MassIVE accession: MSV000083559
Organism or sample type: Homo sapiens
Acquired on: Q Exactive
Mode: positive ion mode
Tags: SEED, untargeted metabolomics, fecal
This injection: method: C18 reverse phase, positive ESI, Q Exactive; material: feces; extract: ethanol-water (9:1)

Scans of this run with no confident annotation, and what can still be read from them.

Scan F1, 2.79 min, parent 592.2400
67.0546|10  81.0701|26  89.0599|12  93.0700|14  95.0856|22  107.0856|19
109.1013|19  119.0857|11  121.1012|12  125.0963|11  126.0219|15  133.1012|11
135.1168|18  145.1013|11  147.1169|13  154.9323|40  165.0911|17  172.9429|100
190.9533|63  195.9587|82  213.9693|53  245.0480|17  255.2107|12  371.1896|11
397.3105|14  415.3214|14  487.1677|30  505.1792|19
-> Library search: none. No formula scored well. Low-mass fragments fit 147.1169 C11H15+, 145.1013 C11H13+, 135.1168 C10H15+, 133.1012 C10H13+, 125.0963 C8H13O+, 119.0857 C9H11+, 109.1013 C8H13+, 107.0856 C8H11+, 95.0856 C7H11+, 93.0700 C7H9+, 89.0599 C4H9O2+, 81.0701 C6H9+, 67.0546 C5H7+.

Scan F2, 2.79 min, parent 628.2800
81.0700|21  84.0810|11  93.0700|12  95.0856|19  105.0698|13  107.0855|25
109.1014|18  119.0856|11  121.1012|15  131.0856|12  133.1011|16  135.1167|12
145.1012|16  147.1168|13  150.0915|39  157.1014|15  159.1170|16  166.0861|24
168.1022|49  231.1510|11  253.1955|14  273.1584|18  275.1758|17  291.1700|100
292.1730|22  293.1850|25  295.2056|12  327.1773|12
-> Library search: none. Formula candidates: C39H38N3O5+ (score 0.13, explains 95%). Low-mass fragments fit 159.1170 C12H15+, 157.1014 C12H13+, 147.1168 C11H15+, 145.1012 C11H13+, 135.1167 C10H15+, 133.1011 C10H13+, 131.0856 C10H11+, 119.0856 C9H11+, 109.1014 C8H13+, 107.0855 C8H11+, 105.0698 C8H9+, 95.0856 C7H11+, 93.0700 C7H9+, 84.0810 C5H10N+, 81.0700 C6H9+.

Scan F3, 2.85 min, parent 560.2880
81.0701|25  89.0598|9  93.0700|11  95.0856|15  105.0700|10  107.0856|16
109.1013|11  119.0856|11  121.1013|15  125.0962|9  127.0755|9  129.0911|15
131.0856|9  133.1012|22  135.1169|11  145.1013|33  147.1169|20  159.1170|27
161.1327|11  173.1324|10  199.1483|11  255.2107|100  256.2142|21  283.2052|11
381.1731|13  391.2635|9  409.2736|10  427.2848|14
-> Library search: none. No formula scored well. Low-mass fragments fit 173.1324 C13H17+, 161.1327 C12H17+, 159.1170 C12H15+, 147.1169 C11H15+, 145.1013 C11H13+, 135.1169 C10H15+, 133.1012 C10H13+, 131.0856 C10H11+, 119.0856 C9H11+, 109.1013 C8H13+, 107.0856 C8H11+, 105.0700 C8H9+, 95.0856 C7H11+, 93.0700 C7H9+, 89.0598 C4H9O2+, 81.0701 C6H9+.

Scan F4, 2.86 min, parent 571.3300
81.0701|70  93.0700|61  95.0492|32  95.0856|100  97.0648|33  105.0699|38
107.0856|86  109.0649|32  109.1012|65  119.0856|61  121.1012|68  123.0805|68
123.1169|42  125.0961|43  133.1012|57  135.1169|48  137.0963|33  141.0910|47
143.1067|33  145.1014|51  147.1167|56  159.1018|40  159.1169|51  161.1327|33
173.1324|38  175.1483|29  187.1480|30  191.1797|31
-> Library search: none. Formula candidates: C26H51O13+ (score 0.33, explains 100%); C30H51O8S+ (score 0.09, explains 100%). Low-mass fragments fit 173.1324 C13H17+, 161.1327 C12H17+, 159.1169 C12H15+, 159.1018 C8H15O3+, 147.1167 C11H15+, 145.1014 C11H13+, 135.1169 C10H15+, 133.1012 C10H13+, 123.1169 C9H15+, 119.0856 C9H11+, 109.1012 C8H13+, 107.0856 C8H11+, 105.0699 C8H9+, 95.0856 C7H11+, 93.0700 C7H9+, 81.0701 C6H9+.

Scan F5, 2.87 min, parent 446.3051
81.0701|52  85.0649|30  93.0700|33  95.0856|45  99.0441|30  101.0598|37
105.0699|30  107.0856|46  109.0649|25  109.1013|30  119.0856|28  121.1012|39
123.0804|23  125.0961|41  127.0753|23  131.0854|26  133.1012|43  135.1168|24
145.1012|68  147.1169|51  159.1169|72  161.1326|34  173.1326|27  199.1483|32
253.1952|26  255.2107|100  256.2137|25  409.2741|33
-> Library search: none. Formula candidates: C30H40NO2+ (score 0.72, explains 100%). Assuming C30H40NO2+: fragment formulas: 255.2107 C19H27+, 253.1952 C19H25+, 199.1483 C15H19+, 173.1326 C13H17+, 161.1326 C12H17+, 159.1169 C12H15+, 147.1169 C11H15+, 145.1012 C11H13+, 135.1168 C10H15+, 133.1012 C10H13+, 131.0854 C10H11+, 127.0753 C7H11O2+, 125.0961 C8H13O+, 123.0804 C8H11O+, 119.0856 C9H11+, 109.1013 C8H13+, 109.0649 C7H9O+, 107.0856 C8H11+, 105.0699 C8H9+, 101.0598 C5H9O2+, 99.0441 C5H7O2+, 95.0856 C7H11+, 93.0700 C7H9+, 85.0649 C5H9O+, 81.0701 C6H9+.

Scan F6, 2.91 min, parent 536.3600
69.0702|11 [C5H9+]  81.0701|24 [C6H9+]  93.0699|18 [C7H9+]  95.0856|32 [C7H11+]  105.0700|15 [C8H9+]  107.0856|25 [C8H11+]
109.0650|13 [C7H9O+]  109.1013|30 [C8H13+]  119.0855|20 [C9H11+]  121.1012|24  123.0806|14 [C8H11O+]  123.1169|10 [C9H15+]
125.0962|15 [C8H13O+]  131.0856|12 [C10H11+]  133.1011|21 [C10H13+]  135.1168|18 [C10H15+]  137.0964|11 [C9H13O+]  145.1013|16 [C11H13+]
147.1169|19 [C11H15+]  159.1170|22 [C12H15+]  161.1325|13 [C12H17+]  173.1324|12 [C13H17+]  191.1794|12 [C14H23+]  206.0810|15 [C11H12NO3+]
500.3375|15 [C30H46NO5+ (2 H2O lost)]  518.3481|100 [C30H48NO6+ (H2O lost)]  519.3513|37  536.3589|41 [C30H50NO7+ (precursor)]
-> Best ion formula, uncertain: C30H50NO7+.

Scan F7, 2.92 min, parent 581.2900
81.0701|8 [C6H9+]  85.0649|8 [C5H9O+]  93.0699|6 [C7H9+]  95.0856|9 [C7H11+]  107.0855|8 [C8H11+]  109.1013|7 [C8H13+]
121.1013|8  126.0220|100 [C2H8NO3S+]  133.1012|5 [C10H13+]  135.1168|9 [C10H15+]  145.1012|6 [C11H13+]  147.1167|6 [C11H15+]
149.1325|7 [C11H17+]  159.1170|8 [C12H15+]  161.1327|6 [C12H17+]  163.1483|4 [C12H19+]  177.1272|4 [C12H17O+]  208.0639|5 [C7H14NO4S+]
213.1638|5 [C16H21+]  323.2730|12 [C24H35+]  341.2840|12 [C24H37O+]  466.2986|68  467.3020|21
-> Tentatively taurolithocholate sulfate, CC(CCC(=O)NCCS(=O)(=O)O)C1CCC2C3CCC4CC(OS(=O)(=O)O)CCC4(C)C3CCC12C (C26H45NO8S2, [M+NH4]+). Class: Steroids and steroid derivatives.
Chance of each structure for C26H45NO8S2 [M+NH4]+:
- 65% taurolithocholate sulfate, CC(CCC(=O)NCCS(=O)(=O)O)C1CCC2C3CCC4CC(OS(=O)(=O)O)CCC4(C)C3CCC12C
- 35% something else

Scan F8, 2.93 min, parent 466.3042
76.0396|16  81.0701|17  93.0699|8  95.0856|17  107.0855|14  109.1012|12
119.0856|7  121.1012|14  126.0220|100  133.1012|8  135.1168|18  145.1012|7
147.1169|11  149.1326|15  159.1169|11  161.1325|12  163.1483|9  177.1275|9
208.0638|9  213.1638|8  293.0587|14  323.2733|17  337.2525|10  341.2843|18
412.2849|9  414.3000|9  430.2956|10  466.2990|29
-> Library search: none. No formula scored well. Low-mass fragments fit 163.1483 C12H19+, 161.1325 C12H17+, 159.1169 C12H15+, 149.1326 C11H17+, 147.1169 C11H15+, 145.1012 C11H13+, 135.1168 C10H15+, 133.1012 C10H13+, 119.0856 C9H11+, 109.1012 C8H13+, 107.0855 C8H11+, 95.0856 C7H11+, 93.0699 C7H9+, 81.0701 C6H9+, 76.0396 C2H6NO2+.

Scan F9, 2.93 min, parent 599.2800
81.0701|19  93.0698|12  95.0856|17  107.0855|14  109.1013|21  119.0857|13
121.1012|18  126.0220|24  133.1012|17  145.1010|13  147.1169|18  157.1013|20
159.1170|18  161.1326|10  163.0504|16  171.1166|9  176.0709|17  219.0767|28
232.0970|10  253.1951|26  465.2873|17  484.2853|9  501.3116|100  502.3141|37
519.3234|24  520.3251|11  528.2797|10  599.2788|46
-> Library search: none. No formula scored well. Neutral losses: SO3 to 519.3234. Low-mass fragments fit 171.1166 C13H15+, 161.1326 C12H17+, 159.1170 C12H15+, 157.1013 C12H13+, 147.1169 C11H15+, 145.1010 C11H13+, 133.1012 C10H13+, 119.0857 C9H11+, 109.1013 C8H13+, 107.0855 C8H11+, 95.0856 C7H11+, 93.0698 C7H9+, 81.0701 C6H9+.

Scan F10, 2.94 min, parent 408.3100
79.0545|6 [C6H7+]  81.0701|13 [C6H9+]  85.0649|7 [C5H9O+]  93.0699|11 [C7H9+]  95.0856|14 [C7H11+]  99.0441|11 [C5H7O2+]
105.0700|9 [C8H9+]  107.0856|18 [C8H11+]  109.0648|8 [C7H9O+]  109.1013|10 [C8H13+]  111.0805|7 [C7H11O+]  119.0855|10 [C9H11+]
121.1012|10  123.0804|8 [C8H11O+]  125.0961|13 [C8H13O+]  131.0853|10 [C10H11+]  133.1012|11 [C10H13+]  135.1170|7 [C10H15+]
145.1012|11 [C11H13+]  147.1170|8 [C11H15+]  149.0962|30 [C10H13O+]  150.0997|25  157.1015|7 [C12H13+]  159.1169|12 [C12H15+]
213.1640|8 [C16H21+]  355.2635|100 [C24H35O2+ (2 H2O + NH3 lost)]  356.2657|27  373.2749|7 [C24H37O3+ (H2O + NH3 lost)]
-> Likely formula C24H38O4 ([M+NH4]+, ion C24H42NO4+). Class: Steroids and steroid derivatives.
Chance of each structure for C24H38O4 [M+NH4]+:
- 30% Apocholic acid, CC(CCC(=O)O)C1CCC2=C3CCC4CC(O)CCC4(C)C3CC(O)C21C
- 24% 7alpha-hydroxy-3-oxo-5beta-cholan-24-oate, CC(CCC(=O)O)C1CCC2C3C(O)CC4CC(=O)CCC4(C)C3CCC12C
- 9% CC(CCC(=O)O)C1CCC2C3CC(=O)C4CC(O)CCC4(C)C3CCC12C
- 3% 3beta-Hydroxy-11-oxo-5beta-cholan-24-oic Acid, CC(CCC(=O)O)C1CCC2C3CCC4CC(O)CCC4(C)C3C(=O)CC12C
- 34% something else

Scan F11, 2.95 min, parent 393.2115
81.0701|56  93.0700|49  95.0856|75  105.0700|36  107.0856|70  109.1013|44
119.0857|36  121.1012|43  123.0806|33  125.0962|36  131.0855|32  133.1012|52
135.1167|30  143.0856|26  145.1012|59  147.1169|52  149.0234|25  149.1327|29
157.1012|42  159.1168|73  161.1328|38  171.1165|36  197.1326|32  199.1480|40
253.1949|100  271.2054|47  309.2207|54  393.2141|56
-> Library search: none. Formula candidates: C22H33O4S+ (score 0.13, explains 100%). Low-mass fragments fit 171.1165 C13H15+, 161.1328 C12H17+, 159.1168 C12H15+, 157.1012 C12H13+, 149.1327 C11H17+, 147.1169 C11H15+, 145.1012 C11H13+, 143.0856 C11H11+, 135.1167 C10H15+, 133.1012 C10H13+, 131.0855 C10H11+, 119.0857 C9H11+, 109.1013 C8H13+, 107.0856 C8H11+, 105.0700 C8H9+, 95.0856 C7H11+, 93.0700 C7H9+, 81.0701 C6H9+.

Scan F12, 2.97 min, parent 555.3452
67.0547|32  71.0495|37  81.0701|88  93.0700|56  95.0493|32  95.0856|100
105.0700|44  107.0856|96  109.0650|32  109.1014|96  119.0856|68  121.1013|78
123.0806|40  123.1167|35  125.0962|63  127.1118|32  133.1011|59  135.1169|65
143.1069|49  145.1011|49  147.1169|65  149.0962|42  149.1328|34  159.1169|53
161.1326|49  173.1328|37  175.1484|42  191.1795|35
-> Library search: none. Formula candidates: C30H52O7P+ (score 0.43, explains 100%); C37H47O4+ (score 0.09, explains 100%). Low-mass fragments fit 173.1328 C13H17+, 161.1326 C12H17+, 159.1169 C12H15+, 149.1328 C11H17+, 147.1169 C11H15+, 145.1011 C11H13+, 143.1069 C8H15O2+, 135.1169 C10H15+, 133.1011 C10H13+, 123.1167 C9H15+, 119.0856 C9H11+, 109.1014 C8H13+, 107.0856 C8H11+, 105.0700 C8H9+, 95.0856 C7H11+, 93.0700 C7H9+, 81.0701 C6H9+, 71.0495 C4H7O+, 67.0547 C5H7+.

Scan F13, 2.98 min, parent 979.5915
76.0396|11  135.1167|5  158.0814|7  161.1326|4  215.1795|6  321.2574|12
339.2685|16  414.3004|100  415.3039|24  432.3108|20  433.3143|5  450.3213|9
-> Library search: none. No formula scored well. Low-mass fragments fit 158.0814 C7H12NO3+, 135.1167 C10H15+, 76.0396 C2H6NO2+.

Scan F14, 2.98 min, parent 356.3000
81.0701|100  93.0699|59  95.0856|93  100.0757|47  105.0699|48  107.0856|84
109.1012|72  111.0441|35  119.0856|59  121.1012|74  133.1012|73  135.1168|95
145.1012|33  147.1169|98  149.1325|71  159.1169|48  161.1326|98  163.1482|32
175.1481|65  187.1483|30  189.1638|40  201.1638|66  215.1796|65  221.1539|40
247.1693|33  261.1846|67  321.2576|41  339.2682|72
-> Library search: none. No formula scored well. Low-mass fragments fit 149.1325 C11H17+, 147.1169 C11H15+, 145.1012 C11H13+, 135.1168 C10H15+, 133.1012 C10H13+, 119.0856 C9H11+, 109.1012 C8H13+, 107.0856 C8H11+, 105.0699 C8H9+, 95.0856 C7H11+, 93.0699 C7H9+, 81.0701 C6H9+.

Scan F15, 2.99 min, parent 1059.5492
76.0396|13 [C2H6NO2+]  81.0336|5 [C5H5O+]  107.0855|5 [C8H11+]  135.1168|4 [C10H15+]  158.0812|4 [C7H12NO3+]  215.1800|6 [C16H23+]
321.2576|10  339.2683|18 [C24H35O+]  414.3004|100 [C26H40NO3+]  415.3036|22  432.3103|30 [C26H42NO4+]  433.3158|6
450.3215|12
-> Likely formula C26H43NO8S ([2M+H]+, ion C52H87N2O16S2+). Class: Steroids and steroid derivatives. This ion alone may not settle the call.
